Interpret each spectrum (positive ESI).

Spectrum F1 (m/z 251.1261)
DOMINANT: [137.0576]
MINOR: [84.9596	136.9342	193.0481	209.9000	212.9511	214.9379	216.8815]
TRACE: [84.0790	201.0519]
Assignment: Best ion formula, uncertain: C12H20NaO4+. It comes off at 6.1 min.
Peak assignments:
- 137.0576 C6H10NaO2+

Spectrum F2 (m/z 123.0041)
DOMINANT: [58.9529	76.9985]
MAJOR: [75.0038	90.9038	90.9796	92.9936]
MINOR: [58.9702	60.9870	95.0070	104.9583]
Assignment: Mass differences fit CH2O to 92.9936, CH2O2 to 76.9985. It comes off at 5.9 min.

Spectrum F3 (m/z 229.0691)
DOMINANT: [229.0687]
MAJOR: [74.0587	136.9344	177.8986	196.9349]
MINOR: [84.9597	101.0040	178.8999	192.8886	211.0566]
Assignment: Mass differences fit H2O to 211.0566. It comes off at 5.9 min.

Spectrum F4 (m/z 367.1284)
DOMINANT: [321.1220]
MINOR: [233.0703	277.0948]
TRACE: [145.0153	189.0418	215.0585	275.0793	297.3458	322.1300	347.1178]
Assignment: Mass differences fit CH2O2 to 321.1220. Tentative formulas, best first: C20H19N2O5+ 0.23; C18H20N2NaO5+ 0.10. It comes off at 6.3 min.

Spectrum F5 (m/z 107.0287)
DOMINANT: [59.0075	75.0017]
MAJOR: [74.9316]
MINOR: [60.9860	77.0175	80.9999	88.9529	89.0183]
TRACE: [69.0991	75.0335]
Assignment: Mass differences fit H2O to 89.0183, CH2O to 77.0175, CH4O to 75.0017, C2H6O to 60.9860. It comes off at 6.1 min.

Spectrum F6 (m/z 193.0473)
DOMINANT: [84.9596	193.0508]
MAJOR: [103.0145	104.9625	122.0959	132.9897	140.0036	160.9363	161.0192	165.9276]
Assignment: Mass differences fit CH4O to 161.0192. It comes off at 6.1 min.

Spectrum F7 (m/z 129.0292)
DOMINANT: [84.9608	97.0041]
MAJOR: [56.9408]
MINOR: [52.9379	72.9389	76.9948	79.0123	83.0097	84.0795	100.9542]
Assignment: Reads as inorganic or metal-containing ion. A better scan would help confirm this. It comes off at 6.3 min.

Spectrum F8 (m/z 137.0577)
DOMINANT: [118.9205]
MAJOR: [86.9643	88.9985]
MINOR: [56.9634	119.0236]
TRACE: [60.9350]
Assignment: Ion formula C6H10NaO2+; adduct and structure open. Another ion of the same compound would help confirm this. Some main peaks are unassigned, so the spectrum may be mixed. It comes off at 6.0 min.

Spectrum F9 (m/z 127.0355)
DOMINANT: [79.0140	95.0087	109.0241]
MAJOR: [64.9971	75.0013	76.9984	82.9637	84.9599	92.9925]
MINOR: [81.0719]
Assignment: Probably not a sample metabolite as such: magnesium adduct ion, MgC3H7N2O2+. It comes off at 6.2 min.

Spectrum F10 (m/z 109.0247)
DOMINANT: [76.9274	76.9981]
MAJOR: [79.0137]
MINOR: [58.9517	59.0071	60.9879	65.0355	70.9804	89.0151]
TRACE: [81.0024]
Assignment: Mass differences fit CH2O to 79.0137, CH4O to 76.9981. It comes off at 6.1 min.

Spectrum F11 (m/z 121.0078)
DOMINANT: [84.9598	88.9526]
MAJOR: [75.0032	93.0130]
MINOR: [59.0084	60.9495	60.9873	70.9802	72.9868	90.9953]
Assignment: Reads as inorganic or metal-containing ion. A better scan would help confirm this. It comes off at 6.1 min.

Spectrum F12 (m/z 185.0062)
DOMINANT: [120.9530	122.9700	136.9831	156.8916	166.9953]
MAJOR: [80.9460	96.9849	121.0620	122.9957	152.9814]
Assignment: Reads as inorganic or metal-containing ion. It comes off at 5.8 min.

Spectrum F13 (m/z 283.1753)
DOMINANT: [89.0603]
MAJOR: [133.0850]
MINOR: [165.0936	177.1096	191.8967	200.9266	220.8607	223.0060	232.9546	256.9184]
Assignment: Tentatively Hexaethylene glycol, OCCOCCOCCOCCOCCOCCO or a related isomer (C12H26O7, [M+H]+). Class: Organooxygen compounds. It comes off at 6.3 min.
Peak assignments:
- 133.0850 C6H13O3+
- 89.0603 C4H9O2+
Ranked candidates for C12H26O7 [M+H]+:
- Hexaethylene glycol, OCCOCCOCCOCCOCCOCCO (47%)
- none of these (53%)

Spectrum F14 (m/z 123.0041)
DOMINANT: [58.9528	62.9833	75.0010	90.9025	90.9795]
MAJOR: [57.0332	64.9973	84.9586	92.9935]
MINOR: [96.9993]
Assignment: Reads as inorganic or metal-containing ion. A better scan would help confirm this. It comes off at 6.5 min.

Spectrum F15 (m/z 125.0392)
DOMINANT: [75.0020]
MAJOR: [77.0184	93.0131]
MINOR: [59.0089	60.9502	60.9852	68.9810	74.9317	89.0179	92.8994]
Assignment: Probably not a sample metabolite as such: aluminium adduct ion, AlC2H10O4+. It comes off at 6.3 min.

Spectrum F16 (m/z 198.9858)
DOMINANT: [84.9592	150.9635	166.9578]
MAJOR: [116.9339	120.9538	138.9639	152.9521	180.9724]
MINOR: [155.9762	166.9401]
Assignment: Mass differences fit CH4O to 166.9578, C2H4O2 to 138.9639. It comes off at 5.8 min.

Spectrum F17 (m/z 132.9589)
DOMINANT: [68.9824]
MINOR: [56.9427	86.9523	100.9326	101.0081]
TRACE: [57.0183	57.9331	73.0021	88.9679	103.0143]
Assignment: Reads as inorganic or metal-containing ion. It comes off at 6.2 min.

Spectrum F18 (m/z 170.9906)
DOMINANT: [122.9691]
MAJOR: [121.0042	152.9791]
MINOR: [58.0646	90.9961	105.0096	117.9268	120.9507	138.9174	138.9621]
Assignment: Reads as inorganic or metal-containing ion. A better scan would help confirm this. It comes off at 6.5 min.

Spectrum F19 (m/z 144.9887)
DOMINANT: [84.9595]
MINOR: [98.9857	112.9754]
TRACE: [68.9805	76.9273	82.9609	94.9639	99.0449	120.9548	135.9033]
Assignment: Reads as inorganic or metal-containing ion. It comes off at 5.9 min.

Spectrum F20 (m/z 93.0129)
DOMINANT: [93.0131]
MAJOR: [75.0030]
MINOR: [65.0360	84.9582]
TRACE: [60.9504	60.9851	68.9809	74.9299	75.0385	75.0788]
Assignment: Reads as inorganic or metal-containing ion. A better scan would help confirm this. It comes off at 6.3 min.

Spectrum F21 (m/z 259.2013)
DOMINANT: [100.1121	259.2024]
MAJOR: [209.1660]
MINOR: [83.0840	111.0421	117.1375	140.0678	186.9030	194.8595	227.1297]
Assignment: Tentatively 7-(6-aminohexylamino)-7-oxoheptanoic acid, NCCCCCCNC(=O)CCCCCC(=O)O or a related isomer (C13H26N2O3, [M+H]+). Class: Fatty Acyls. A better scan would help confirm this. It comes off at 6.2 min.
Peak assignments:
- 259.2024 C13H27N2O3+ precursor
- 117.1375 C6H17N2+
- 100.1121 C6H14N+
Ranked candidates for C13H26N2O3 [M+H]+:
- methyl 6-(6-aminohexylamino)-6-oxohexanoate, COC(=O)CCCCC(=O)NCCCCCCN (30%)
- 7-(6-aminohexylamino)-7-oxoheptanoic acid, NCCCCCCNC(=O)CCCCCC(=O)O (14%)
- none of these (56%)

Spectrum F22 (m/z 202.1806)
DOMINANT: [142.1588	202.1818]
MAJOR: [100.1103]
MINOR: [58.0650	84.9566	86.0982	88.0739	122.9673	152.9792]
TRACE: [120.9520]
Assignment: Mass differences fit C2H4O2 to 142.1588. It comes off at 6.3 min.

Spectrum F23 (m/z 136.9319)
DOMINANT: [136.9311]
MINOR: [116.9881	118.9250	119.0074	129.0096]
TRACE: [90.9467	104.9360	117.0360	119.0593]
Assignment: Reads as inorganic or metal-containing ion. It comes off at 6.2 min.

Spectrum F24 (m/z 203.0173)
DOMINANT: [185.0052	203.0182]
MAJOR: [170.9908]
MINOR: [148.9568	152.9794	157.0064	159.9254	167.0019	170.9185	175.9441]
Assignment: Reads as inorganic or metal-containing ion. A better scan would help confirm this. It comes off at 5.8 min.

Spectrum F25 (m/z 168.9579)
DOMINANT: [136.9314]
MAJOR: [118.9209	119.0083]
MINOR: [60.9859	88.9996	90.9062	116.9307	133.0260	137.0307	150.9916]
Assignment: Reads as inorganic or metal-containing ion. It comes off at 6.5 min.

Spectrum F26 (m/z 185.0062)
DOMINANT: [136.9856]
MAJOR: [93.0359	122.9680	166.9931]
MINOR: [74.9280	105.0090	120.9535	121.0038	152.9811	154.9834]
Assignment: Reads as inorganic or metal-containing ion. It comes off at 6.3 min.

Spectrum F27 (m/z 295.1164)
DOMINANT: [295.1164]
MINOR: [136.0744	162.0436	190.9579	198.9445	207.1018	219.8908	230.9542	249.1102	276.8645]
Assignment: Best ion formula, uncertain: C13H20NaO6+. The call may need more than this one scan. It comes off at 6.5 min.

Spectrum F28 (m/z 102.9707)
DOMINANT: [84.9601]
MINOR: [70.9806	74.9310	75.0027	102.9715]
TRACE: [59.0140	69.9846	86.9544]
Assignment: Reads as inorganic or metal-containing ion. It comes off at 5.8 min.

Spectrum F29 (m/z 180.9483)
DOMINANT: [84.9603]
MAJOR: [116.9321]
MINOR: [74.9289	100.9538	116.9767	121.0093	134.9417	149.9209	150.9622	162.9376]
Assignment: Reads as inorganic or metal-containing ion. It comes off at 5.8 min.

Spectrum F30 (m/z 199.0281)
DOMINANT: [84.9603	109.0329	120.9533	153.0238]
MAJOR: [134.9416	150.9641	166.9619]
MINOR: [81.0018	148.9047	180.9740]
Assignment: Reads as inorganic or metal-containing ion. It comes off at 6.1 min.

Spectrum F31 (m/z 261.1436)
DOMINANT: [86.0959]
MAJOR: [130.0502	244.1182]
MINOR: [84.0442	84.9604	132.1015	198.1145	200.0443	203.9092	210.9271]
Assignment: Unknown. It comes off at 5.9 min.

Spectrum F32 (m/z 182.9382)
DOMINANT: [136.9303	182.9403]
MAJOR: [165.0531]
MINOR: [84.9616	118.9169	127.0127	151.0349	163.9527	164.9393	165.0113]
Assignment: Reads as inorganic or metal-containing ion. A better scan would help confirm this. It comes off at 6.0 min.

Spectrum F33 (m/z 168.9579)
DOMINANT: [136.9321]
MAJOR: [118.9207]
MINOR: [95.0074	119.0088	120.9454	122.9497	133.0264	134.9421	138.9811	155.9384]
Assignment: Reads as inorganic or metal-containing ion. It comes off at 5.9 min.

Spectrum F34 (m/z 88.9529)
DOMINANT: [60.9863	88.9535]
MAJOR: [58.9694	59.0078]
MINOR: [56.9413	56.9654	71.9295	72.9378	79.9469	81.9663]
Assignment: Reads as inorganic or metal-containing ion. It comes off at 5.8 min.

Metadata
Species: Mus musculus
Mass spectrometer: 6545 Q-TOF LC/MS
Preparation in this study: BALF extracted with chloroform-methanol-water (1:3:1); Agilent 6545 Q-TOF, Poroshell 120 SB-C18 reversed-phase column, positive ESI mode, MS1 threshold 1E4, MS2 1E3.
Run details: treatment: ARDS, engineered EVs (IL4); latitude and longitude as deposited: 40.00 N, 83.02 W; extract: chloroform-methanol-water (1:3:1); material: bronchoalveolar lavage fluid; health: ARDS
Dataset: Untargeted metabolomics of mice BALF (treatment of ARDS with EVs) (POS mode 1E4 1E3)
Keywords: BALF, Mouse, ARDS, lung inflammation, Extracellular vesicles
MassIVE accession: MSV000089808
